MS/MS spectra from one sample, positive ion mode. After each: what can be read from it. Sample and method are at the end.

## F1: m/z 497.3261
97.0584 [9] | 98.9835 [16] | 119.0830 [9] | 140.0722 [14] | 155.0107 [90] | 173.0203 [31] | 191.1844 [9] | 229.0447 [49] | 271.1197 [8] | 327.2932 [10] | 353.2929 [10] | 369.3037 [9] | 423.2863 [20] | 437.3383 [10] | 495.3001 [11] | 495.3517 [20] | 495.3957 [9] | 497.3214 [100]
A weak lead: LPG O-18:1, C24H49O8P, [M+H]+. This scan alone may not settle the call. Eluted at 556 s.
Annotated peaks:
  497.3214 = C24H50O8P+ precursor
  423.2863 = C21H44O6P+ (loss of C3H6O2)
  369.3037 = C22H41O4+
  229.0447 = C6H14O7P+
  173.0203 = C3H10O6P+
  155.0107 = C3H8O5P+
  98.9835 = H4O4P+

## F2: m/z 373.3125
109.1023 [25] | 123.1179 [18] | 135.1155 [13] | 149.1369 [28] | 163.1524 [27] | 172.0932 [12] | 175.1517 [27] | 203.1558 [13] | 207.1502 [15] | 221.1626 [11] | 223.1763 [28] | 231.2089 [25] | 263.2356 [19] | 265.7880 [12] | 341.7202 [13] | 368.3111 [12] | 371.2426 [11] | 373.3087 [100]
Ion formula probably C25H41O2+. This scan alone may not settle the call. Eluted at 558 s.

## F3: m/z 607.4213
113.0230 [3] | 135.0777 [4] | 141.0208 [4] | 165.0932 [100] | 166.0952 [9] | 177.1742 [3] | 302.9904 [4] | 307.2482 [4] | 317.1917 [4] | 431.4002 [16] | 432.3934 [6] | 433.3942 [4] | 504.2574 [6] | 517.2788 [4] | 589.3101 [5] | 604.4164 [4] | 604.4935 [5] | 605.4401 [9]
Ion formula probably C35H59O8+. This scan alone may not settle the call. Much of the strong signal is not assigned to this ion. Eluted at 561 s.

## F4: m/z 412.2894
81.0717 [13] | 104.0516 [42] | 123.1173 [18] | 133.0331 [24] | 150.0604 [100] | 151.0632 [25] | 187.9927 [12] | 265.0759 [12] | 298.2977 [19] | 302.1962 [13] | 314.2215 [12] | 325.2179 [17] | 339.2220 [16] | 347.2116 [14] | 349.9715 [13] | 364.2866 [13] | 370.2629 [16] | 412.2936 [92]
Mass differences fit CH4S to 364.2866. By mass alone: 123.1173 C9H15+. Eluted at 564 s.

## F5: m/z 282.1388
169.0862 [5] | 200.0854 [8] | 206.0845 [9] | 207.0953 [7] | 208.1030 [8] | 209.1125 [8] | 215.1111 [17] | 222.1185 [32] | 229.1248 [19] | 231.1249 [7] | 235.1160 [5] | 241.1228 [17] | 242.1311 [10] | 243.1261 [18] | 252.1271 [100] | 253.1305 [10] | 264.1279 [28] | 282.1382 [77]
Mass differences fit H2O to 264.1279, CH2O to 252.1271, C2H4O2 to 222.1185. Eluted at 570 s.

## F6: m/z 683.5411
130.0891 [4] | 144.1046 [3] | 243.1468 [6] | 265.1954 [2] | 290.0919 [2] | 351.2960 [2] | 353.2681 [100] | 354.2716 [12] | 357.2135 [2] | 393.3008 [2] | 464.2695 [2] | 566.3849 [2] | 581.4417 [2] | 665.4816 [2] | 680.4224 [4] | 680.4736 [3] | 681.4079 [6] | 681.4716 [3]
Composition C38H76NaO8+; not identified further. This scan alone may not settle the call. Eluted at 571 s.

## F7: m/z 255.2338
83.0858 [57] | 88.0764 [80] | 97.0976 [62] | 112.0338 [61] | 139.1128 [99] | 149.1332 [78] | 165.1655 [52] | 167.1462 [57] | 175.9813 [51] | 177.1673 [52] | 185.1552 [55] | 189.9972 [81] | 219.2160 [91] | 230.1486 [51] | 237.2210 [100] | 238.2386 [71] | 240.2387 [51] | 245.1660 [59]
Ion formula probably C16H31O2+. Much of the strong signal is not assigned to this ion. Eluted at 571 s.

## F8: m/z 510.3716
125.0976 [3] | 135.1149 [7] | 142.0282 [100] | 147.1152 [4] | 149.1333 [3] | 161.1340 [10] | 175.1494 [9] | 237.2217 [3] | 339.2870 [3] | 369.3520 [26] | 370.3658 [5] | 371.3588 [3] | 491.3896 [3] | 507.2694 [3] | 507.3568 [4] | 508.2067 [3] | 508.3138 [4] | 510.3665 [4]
[M+H]+ of C29H52NO4P; probably CC(C)CCCC(C)C1CCC2C3CC=C4CC(OP(=O)(O)OCCN)CCC4(C)C3CCC12C or a near isomer. Likely class: Steroids and steroid derivatives. Eluted at 571 s.
Ranked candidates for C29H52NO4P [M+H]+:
  34% CC(C)CCCC(C)C1CCC2C3CC=C4CC(OP(=O)(O)OCCN)CCC4(C)C3CCC12C
  66% something else
Annotated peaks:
  510.3665 = C29H53NO4P+ precursor
  369.3520 = C27H45+
  175.1494 = C13H19+
  161.1340 = C12H17+
  147.1152 = C11H15+

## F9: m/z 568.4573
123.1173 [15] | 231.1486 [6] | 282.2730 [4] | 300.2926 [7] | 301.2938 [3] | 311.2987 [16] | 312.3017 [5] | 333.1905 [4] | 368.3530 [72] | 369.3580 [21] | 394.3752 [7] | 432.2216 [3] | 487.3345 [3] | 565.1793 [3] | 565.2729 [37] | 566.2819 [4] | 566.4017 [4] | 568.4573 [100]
Ion C33H62NO6+, likely [M+H]+ of C33H61NO6; structure open. This scan alone may not settle the call. Eluted at 574 s.
Ranked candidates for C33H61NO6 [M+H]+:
  15% CCCCCCCCCCCCCCCCCC(=O)OCCN1C(C)(C)CC(OC(=O)CCC(=O)O)CC1(C)C (in silico)
  85% something else
Annotated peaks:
  568.4573 = C33H62NO6+ precursor
  368.3530 = C23H46NO2+
  300.2926 = C18H38NO2+
  123.1173 = C9H15+

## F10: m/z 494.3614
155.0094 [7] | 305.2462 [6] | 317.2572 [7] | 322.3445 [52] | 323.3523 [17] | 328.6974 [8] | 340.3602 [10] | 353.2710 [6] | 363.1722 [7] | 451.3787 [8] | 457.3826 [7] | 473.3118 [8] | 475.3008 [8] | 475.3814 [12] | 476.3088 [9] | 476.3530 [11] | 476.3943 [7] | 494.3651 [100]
Ion formula probably C25H53NO6P+. Eluted at 574 s.
Annotated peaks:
  494.3651 = C25H53NO6P+ precursor
  476.3530 = C25H51NO5P+ (loss of H2O)
  340.3602 = C22H46NO+
  322.3445 = C22H44N+
  155.0094 = C3H8O5P+

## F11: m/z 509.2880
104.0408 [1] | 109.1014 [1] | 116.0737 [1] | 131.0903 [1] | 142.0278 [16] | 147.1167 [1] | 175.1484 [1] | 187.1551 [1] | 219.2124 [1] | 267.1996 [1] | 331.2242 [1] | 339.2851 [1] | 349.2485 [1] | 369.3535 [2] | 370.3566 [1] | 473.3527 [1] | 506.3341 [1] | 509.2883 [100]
Composition C29H42NaO6+; not identified further. This ion alone may not settle the call. Eluted at 578 s.

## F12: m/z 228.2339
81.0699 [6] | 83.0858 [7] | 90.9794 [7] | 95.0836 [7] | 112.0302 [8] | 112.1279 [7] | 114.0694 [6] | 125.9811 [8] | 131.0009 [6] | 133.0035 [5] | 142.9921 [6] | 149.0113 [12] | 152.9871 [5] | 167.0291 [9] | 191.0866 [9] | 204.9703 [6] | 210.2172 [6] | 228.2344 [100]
Ion formula probably C14H30NO+. This scan alone may not settle the call. Eluted at 578 s.

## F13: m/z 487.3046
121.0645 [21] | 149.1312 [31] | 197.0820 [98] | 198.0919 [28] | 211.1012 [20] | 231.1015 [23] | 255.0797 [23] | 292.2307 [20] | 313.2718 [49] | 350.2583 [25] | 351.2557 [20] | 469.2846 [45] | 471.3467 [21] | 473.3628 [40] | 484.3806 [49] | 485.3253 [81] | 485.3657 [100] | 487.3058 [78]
Ion formula probably C29H43O6+. This scan alone may not settle the call. Much of the strong signal is not assigned to this ion. Eluted at 579 s.

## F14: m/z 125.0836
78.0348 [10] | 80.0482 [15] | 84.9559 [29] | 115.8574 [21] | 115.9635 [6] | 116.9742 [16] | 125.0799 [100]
Ion C5H9N4+, likely [M+H]+ of C5H8N4; structure open. Eluted at 580 s.

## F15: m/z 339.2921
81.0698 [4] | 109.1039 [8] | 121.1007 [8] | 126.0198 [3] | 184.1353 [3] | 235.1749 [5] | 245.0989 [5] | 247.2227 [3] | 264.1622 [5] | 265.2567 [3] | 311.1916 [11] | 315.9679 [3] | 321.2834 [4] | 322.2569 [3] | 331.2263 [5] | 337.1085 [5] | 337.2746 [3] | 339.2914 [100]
Composition C21H39O3+; not identified further. This scan alone may not settle the call. Eluted at 582 s.

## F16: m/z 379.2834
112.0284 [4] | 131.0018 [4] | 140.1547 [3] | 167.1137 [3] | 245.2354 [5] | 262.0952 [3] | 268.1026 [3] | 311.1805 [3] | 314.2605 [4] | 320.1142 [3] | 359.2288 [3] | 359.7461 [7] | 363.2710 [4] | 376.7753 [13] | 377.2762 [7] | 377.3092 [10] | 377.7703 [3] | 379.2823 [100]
Ion formula probably C21H40NaO4+. This scan alone may not settle the call. Eluted at 582 s.

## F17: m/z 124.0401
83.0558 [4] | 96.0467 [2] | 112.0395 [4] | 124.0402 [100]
Ion formula probably C6H6NO2+. This scan alone may not settle the call. Eluted at 585 s.

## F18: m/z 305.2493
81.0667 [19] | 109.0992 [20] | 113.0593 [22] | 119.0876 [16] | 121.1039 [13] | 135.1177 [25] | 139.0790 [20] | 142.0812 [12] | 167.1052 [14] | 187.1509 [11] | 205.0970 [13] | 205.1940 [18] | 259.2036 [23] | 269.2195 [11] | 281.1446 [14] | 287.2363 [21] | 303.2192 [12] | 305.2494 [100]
Ion formula probably C20H33O2+. Eluted at 586 s.

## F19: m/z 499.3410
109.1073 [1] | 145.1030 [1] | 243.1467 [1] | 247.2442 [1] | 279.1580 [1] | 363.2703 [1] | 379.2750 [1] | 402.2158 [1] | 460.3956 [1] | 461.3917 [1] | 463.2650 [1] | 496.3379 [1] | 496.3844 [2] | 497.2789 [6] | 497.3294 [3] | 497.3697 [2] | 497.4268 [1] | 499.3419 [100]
Ion formula probably C24H52O8P+. This scan alone may not settle the call. Eluted at 588 s.

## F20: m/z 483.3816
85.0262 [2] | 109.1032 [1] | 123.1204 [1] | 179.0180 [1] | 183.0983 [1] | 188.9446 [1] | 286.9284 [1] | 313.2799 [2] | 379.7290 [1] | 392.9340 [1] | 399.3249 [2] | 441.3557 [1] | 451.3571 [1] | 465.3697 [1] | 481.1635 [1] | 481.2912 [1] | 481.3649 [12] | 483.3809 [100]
Composition C30H52NaO3+; not identified further. This scan alone may not settle the call. Eluted at 592 s.

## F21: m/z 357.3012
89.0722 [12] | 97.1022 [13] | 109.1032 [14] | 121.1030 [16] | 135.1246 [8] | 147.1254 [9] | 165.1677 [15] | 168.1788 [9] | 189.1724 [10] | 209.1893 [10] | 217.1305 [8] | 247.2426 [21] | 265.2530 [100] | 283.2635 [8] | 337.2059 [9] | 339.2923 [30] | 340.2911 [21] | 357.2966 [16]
Ion C21H41O4+, likely [M+H]+ of C21H40O4; structure open. Eluted at 593 s.
Annotated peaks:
  357.2966 = C21H41O4+ precursor
  339.2923 = C21H39O3+ (loss of H2O)
  283.2635 = C18H35O2+ (loss of C3H6O2)
  265.2530 = C18H33O+ (loss of C3H8O3)
  247.2426 = C18H31+
  209.1893 = C14H25O+
  97.1022 = C7H13+

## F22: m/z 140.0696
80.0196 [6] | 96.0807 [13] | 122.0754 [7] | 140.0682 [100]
Ion formula probably C5H11NNaO2+. This ion alone may not settle the call. Eluted at 595 s.

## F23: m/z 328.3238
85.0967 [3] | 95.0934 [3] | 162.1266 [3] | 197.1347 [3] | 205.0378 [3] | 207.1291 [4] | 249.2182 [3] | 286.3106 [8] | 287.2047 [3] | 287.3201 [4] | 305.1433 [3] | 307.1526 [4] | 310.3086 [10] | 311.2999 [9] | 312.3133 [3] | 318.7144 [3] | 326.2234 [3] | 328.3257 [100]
Mass differences fit C2H2O to 286.3106. Eluted at 599 s.

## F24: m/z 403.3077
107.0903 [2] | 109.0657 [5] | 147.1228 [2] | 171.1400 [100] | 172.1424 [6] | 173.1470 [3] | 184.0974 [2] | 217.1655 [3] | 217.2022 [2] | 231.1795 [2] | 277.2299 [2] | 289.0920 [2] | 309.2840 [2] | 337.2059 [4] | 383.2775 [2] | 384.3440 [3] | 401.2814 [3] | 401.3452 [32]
Ion formula probably C22H43O6+. This scan alone may not settle the call. Much of the strong signal is not assigned to this ion. Eluted at 600 s.

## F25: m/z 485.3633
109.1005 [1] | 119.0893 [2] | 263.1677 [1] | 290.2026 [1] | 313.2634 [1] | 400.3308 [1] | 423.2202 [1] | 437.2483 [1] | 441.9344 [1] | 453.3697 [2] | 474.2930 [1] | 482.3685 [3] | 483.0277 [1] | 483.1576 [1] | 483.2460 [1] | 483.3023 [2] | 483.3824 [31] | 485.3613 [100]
Ion formula probably C31H49O4+. This scan alone may not settle the call. Eluted at 603 s.

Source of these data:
Sample origin: Mus musculus
MS platform: maXis
Treatment: high-fat diet
Health: NASH, HCC, CD8KO
Antibiotics: none
Time: 11 months
Material: feces
Method: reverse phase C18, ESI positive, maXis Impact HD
Strain: C57Bl/6
Genotype: Cd8a knockout
Extract: ethanol-water (9:1)
Data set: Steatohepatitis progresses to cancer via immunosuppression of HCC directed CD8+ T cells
